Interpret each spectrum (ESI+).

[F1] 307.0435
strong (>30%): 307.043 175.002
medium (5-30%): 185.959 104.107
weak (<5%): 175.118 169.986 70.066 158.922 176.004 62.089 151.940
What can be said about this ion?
Likely Inosine, O=c1nc[nH]c2c1ncn2C1OC(CO)C(O)C1O (C10H12N4O5, [M+K]+). Another ion of the same compound would help confirm this. Observed at 15 s.
Fragment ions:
307.043 = C10H12KN4O5+ precursor
175.002 = C5H4KN4O+
169.986 = C4H5KNO4+
70.066 = C4H8N+

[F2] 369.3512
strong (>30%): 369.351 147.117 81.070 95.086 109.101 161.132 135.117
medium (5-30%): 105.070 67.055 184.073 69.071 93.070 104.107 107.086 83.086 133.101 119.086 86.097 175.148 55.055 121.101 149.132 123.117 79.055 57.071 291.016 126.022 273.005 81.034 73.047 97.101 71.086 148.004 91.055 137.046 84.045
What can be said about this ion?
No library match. No formula scored well. Fragments with one fitting formula: 161.132 C12H17+, 149.132 C11H17+, 147.117 C11H15+, 135.117 C10H15+, 133.101 C10H13+, 123.117 C9H15+, 121.101 C9H13+, 119.086 C9H11+, 109.101 C8H13+, 107.086 C8H11+, 105.070 C8H9+, 104.107 C5H14NO+, 97.101 C7H13+, 95.086 C7H11+, 93.070 C7H9+, 91.055 C7H7+, 86.097 C5H12N+, 84.045 C4H6NO+, 83.086 C6H11+, 81.070 C6H9+, 81.034 C5H5O+, 79.055 C6H7+, 71.086 C5H11+, 69.071 C5H9+, 67.055 C5H7+, 57.071 C4H9+, 55.055 C4H7+. Observed at 23 s.

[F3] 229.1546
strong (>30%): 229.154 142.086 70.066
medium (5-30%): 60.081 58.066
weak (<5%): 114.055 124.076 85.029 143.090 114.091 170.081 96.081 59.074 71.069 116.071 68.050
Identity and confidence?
Likely Tmap, CC(C(=O)N1CCCC1C(=O)[O-])[N+](C)(C)C (C11H21N2O3, [M]+). Likely class: Carboxylic acids and derivatives. Observed at 26 s.
Structure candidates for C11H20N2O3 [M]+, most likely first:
Tmap, CC(C(=O)N1CCCC1C(=O)[O-])[N+](C)(C)C 70%
something else 30%
Fragment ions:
229.154 = C11H21N2O3+ precursor
170.081 = C8H12NO3+ (loss of C3H9N)
142.086 = C7H12NO2+ (loss of C4H9NO)
124.076 = C7H10NO+
114.091 = C6H12NO+
114.055 = C5H8NO2+
96.081 = C6H10N+
85.029 = C4H5O2+
70.066 = C4H8N+ pyrrolinium (proline/pyrrolidine immonium)
60.081 = C3H10N+ protonated trimethylamine
58.066 = C3H8N+

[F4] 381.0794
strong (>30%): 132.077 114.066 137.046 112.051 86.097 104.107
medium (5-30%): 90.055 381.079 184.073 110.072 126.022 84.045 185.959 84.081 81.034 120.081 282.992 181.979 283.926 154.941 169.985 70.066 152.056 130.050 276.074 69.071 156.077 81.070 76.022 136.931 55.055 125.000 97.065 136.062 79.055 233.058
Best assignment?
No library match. Ranked ion formulas (unconfirmed): C14H17N6O3S2+, score 0.16; C11H18N4O9P+, score 0.15. Fragments with one fitting formula: 156.077 C6H10N3O2+, 130.050 C5H8NO3+, 120.081 C8H10N+, 114.066 C4H8N3O+, 112.051 C4H6N3O+, 110.072 C5H8N3+, 104.107 C5H14NO+, 97.065 C6H9O+, 90.055 C3H8NO2+, 86.097 C5H12N+, 84.081 C5H10N+, 84.045 C4H6NO+, 81.070 C6H9+, 81.034 C5H5O+, 79.055 C6H7+, 70.066 C4H8N+, 69.071 C5H9+, 55.055 C4H7+. Observed at 28 s.

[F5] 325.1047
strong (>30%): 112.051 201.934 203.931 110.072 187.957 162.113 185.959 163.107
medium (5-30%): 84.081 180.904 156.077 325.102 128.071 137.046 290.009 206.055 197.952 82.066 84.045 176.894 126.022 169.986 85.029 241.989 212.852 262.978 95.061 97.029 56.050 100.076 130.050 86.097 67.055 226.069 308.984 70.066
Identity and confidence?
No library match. No formula scored well. Fragments with one fitting formula: 156.077 C6H10N3O2+, 137.046 C5H5N4O+, 130.050 C5H8NO3+, 128.071 C6H10NO2+, 112.051 C4H6N3O+, 110.072 C5H8N3+, 100.076 C5H10NO+, 97.029 C5H5O2+, 95.061 C5H7N2+, 86.097 C5H12N+, 85.029 C4H5O2+, 84.081 C5H10N+, 84.045 C4H6NO+, 82.066 C5H8N+, 70.066 C4H8N+, 67.055 C5H7+, 56.050 C3H6N+. Observed at 19 s.

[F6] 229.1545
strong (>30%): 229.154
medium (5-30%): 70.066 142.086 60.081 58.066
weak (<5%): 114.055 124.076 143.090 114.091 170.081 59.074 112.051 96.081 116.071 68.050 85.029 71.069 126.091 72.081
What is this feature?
Likely Tmap, CC(C(=O)N1CCCC1C(=O)[O-])[N+](C)(C)C (C11H21N2O3, [M]+). Likely class: Carboxylic acids and derivatives. Observed at 16 s.
Structure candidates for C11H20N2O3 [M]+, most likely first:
Tmap, CC(C(=O)N1CCCC1C(=O)[O-])[N+](C)(C)C 70%
something else 30%
Fragment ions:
229.154 = C11H21N2O3+ precursor
170.081 = C8H12NO3+ (loss of C3H9N)
142.086 = C7H12NO2+ (loss of C4H9NO)
124.076 = C7H10NO+
114.091 = C6H12NO+
114.055 = C5H8NO2+
70.066 = C4H8N+ pyrrolinium (proline/pyrrolidine immonium)
60.081 = C3H10N+ protonated trimethylamine
58.066 = C3H8N+

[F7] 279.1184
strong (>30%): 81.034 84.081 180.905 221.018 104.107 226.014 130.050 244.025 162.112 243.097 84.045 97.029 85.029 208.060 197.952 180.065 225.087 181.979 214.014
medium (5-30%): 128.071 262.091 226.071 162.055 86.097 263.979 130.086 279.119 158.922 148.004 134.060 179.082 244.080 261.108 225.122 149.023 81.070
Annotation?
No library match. No formula scored well. Precursor loses H2O to 261.108, 3 H2O to 225.087. Fragments with one fitting formula: 130.050 C5H8NO3+, 104.107 C5H14NO+, 97.029 C5H5O2+, 86.097 C5H12N+, 85.029 C4H5O2+, 84.081 C5H10N+, 84.045 C4H6NO+, 81.070 C6H9+, 81.034 C5H5O+. Observed at 19 s.

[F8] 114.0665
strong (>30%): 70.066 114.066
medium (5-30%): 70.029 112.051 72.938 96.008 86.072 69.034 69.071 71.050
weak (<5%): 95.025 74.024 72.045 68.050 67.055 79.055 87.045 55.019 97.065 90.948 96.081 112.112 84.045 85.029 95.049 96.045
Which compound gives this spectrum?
Ion C4H8N3O+, likely [M+H]+ of C4H7N3O; structure open. Observed at 24 s.

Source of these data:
Source: Mus musculus
Mass spectrometer: Q Exactive
Run details: method: C8 column, positive mode, Q Exactive; latitude and longitude as deposited: 35.19 N, 97.44 W; extract: methanol-water (1:1); material: heart slices
Dataset: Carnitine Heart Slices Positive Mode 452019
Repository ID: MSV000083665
